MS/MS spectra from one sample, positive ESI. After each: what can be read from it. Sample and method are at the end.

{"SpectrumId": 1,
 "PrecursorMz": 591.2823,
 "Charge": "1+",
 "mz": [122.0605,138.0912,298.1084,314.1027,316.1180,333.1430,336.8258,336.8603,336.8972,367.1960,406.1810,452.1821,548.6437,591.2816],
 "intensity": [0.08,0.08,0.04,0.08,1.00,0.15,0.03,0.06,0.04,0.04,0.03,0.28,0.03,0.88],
 "assignment": ["C7H8NO+","C8H12NO+","","C17H16NO5+","C17H18NO5+","","","","","","","C24H26N3O6+","","precursor"]}
-> Ion C32H39N4O7+, likely [M+H]+ of C32H38N4O7; structure open. This scan alone may not settle the call. RT = 5.3 min

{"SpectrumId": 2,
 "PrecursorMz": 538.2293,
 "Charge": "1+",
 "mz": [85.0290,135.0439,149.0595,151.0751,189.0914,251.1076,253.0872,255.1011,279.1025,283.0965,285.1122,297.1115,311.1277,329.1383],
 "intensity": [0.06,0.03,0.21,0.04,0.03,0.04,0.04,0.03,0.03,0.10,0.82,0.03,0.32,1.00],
 "assignment": ["C4H5O2+","","C9H9O2+","C9H11O2+","","","","","","C17H15O4+","C17H17O4+","","C19H19O4+","C19H21O5+"]}
-> Tentatively COc1cc(CCCO)cc2c1OC(c1ccc3c(c1)OCO3)C2COC1OC(CO)C(O)C(O)C1O or a related isomer (C26H32O11, [M+NH4]+). Class: 2-arylbenzofuran flavonoids. RT = 5.4 min.
Structure candidates for C26H32O11 [M+NH4]+, most likely first: 32% COc1cc(CCCO)cc2c1OC(c1ccc3c(c1)OCO3)C2COC1OC(CO)C(O)C(O)C1O; 68% not listed

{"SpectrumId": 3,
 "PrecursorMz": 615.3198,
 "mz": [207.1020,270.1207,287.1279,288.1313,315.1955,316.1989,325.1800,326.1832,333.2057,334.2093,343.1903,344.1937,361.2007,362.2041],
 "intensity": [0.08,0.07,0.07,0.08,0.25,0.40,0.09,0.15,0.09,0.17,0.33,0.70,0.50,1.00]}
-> Tentative composition C30H48NO12+. The selected precursor is its M+1 isotope peak. RT = 6.0 min

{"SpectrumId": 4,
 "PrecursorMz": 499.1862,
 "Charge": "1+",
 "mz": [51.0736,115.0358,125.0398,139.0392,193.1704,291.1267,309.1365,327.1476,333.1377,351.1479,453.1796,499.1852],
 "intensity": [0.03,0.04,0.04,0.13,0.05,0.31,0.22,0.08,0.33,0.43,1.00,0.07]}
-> Tentative composition C29H27N2O6+. May be an in-source fragment. RT = 5.3 min

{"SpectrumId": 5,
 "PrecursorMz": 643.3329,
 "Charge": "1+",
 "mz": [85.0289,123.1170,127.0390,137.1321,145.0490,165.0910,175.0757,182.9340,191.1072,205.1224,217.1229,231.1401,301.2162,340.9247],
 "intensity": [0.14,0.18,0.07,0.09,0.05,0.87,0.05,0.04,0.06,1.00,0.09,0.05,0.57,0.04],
 "assignment": ["C4H5O2+","C9H15+","C6H7O3+","C10H17+","C6H9O4+","C10H13O2+","C11H11O2+","","C12H15O2+","C13H17O2+","C14H17O2+","","C20H29O2+",""]}
-> Tentative composition C32H51O13+. RT = 5.7 min

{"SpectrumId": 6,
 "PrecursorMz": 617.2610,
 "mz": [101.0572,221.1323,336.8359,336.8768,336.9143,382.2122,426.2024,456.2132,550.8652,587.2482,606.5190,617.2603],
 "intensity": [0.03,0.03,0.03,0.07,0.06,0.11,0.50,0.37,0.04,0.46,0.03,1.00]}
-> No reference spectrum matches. No confident formula. RT = 5.7 min

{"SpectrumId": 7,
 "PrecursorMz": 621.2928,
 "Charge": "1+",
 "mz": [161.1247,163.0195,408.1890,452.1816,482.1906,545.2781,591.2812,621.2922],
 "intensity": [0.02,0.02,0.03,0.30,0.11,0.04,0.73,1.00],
 "assignment": ["","","","","","","C31H43O11+","precursor"]}
-> Tentative composition C32H45O12+. This scan alone may not settle the call. RT = 5.2 min

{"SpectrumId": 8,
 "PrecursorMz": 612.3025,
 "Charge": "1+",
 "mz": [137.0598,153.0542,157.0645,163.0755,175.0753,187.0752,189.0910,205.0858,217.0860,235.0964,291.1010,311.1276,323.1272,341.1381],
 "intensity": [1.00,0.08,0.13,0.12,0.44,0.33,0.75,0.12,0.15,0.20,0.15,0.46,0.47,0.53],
 "assignment": ["C8H9O2+","C8H9O3+","C11H9O+","C10H11O2+","C11H11O2+","C12H11O2+","C12H13O2+","C12H13O3+","C13H13O3+","C13H15O4+","C19H15O3+","C19H19O4+","C20H19O4+",""]}
-> Ion C30H46NO12+, likely [M+NH4]+ of C30H42O12; structure open. RT = 5.5 min.
Structure candidates for C30H42O12 [M+NH4]+, most likely first: 34% CCCCOC(c1ccc(O)c(OC)c1)C1COC(c2ccc(O)c(OC)c2)C1COC1OC(CO)C(O)C(O)C1O; 5% CCCCOC(c1ccc(O)c(OC)c1)C1COC(c2ccc(OC3OC(CO)C(O)C(O)C3O)c(OC)c2)C1CO (in silico); 61% not listed

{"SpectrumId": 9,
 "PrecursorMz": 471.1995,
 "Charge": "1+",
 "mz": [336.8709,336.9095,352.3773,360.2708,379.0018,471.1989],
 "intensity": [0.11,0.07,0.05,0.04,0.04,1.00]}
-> Tentative composition C24H32NaO8+. RT = 5.9 min

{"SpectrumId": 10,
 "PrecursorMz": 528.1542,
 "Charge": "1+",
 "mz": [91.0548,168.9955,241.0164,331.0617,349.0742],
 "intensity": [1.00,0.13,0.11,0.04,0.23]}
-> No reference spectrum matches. Ranked ion formulas (unconfirmed): C23H30NO11S+ (96% of fragment height). Assuming C23H30NO11S+: assigned ions: 349.0742 C17H17O6S+, 331.0617 C20H11O5+, 241.0164 C10H9O5S+, 168.9955 C7H5O3S+, 91.0548 C7H7+. RT = 5.4 min

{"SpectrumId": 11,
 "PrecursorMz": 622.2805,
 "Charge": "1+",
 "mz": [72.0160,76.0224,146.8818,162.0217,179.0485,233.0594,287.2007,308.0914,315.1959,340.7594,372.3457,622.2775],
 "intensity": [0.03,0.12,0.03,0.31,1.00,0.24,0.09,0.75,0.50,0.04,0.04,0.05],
 "assignment": ["","C2H6NS+","","C5H8NO3S+","","","C19H27O2+","","C20H27O3+","","","precursor"]}
-> Tentative composition C30H44N3O9S+. Class: Carboxylic acids and derivatives. RT = 5.9 min

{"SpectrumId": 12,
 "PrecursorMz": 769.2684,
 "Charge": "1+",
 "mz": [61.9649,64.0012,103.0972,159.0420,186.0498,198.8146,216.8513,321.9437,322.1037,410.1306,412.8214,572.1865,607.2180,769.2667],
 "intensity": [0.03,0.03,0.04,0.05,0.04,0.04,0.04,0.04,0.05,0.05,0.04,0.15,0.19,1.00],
 "assignment": ["","","","C8H8NaO2+","","","","","C14H19NaO7+•","C30H18O2+•","","C27H33NaO12+•","","precursor"]}
-> Ion C37H46NaO16+, likely [M+Na]+ of C37H46O16; structure open. Class: Lignan glycosides. This scan alone may not settle the call. RT = 5.2 min

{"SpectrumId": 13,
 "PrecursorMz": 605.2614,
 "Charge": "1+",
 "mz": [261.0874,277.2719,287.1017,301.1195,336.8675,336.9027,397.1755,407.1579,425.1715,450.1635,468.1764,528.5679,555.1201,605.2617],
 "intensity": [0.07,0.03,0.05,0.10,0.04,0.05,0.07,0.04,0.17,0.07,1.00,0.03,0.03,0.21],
 "assignment": ["C13H13N2O4+","","","C16H17N2O4+","","","C22H25N2O5+","","C23H25N2O6+","","C24H26N3O7+","","","precursor"]}
-> Ion C32H37N4O8+, likely [M+H]+ of C32H36N4O8; structure open. RT = 6.0 min

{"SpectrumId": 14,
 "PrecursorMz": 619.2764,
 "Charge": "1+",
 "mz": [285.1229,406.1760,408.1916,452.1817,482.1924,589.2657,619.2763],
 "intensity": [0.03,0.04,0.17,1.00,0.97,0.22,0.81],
 "assignment": ["","","C23H26N3O4+","C24H26N3O6+","C25H28N3O7+","C32H37N4O7+","precursor"]}
-> Ion C33H39N4O8+, likely [M+H]+ of C33H38N4O8; structure open. RT = 5.1 min

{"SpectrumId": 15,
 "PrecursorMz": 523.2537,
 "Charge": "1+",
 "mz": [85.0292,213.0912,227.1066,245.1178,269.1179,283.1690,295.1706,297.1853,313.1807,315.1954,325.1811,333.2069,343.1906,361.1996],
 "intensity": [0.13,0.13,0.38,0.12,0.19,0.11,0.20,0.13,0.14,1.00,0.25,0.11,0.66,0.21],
 "assignment": ["C4H5O2+","C14H13O2+","C15H15O2+","C15H17O3+","C17H17O3+","C19H23O2+","C20H23O2+","C20H25O2+","C20H25O3+","C20H27O3+","C21H25O3+","C20H29O4+","C21H27O4+",""]}
-> Ion C27H39O10+, likely [M+H]+ of C27H38O10; structure open. RT = 6.0 min

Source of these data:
Sample origin: Sequoiadendron giganteum
MS platform: Orbitrap Fusion
Study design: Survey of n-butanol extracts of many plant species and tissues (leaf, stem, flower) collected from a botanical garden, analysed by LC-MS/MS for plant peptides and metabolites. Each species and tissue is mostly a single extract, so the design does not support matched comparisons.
Material: leaf
Setting: botanical garden, adult live plants
Data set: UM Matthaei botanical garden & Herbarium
Tags: Plant peptides
